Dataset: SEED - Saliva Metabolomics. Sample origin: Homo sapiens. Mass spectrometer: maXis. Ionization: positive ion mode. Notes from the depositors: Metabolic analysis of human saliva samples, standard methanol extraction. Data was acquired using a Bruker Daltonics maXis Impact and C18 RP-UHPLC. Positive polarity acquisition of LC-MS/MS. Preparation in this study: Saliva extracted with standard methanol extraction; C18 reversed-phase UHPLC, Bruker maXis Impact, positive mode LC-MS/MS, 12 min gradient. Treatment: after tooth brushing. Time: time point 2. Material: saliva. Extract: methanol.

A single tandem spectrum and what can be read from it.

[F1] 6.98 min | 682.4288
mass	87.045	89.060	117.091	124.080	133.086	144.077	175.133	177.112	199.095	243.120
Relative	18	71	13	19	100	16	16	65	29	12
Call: Low-mass fragments fit 144.077 C5H10N3O2+, 117.091 C6H13O2+, 89.060 C4H9O2+.
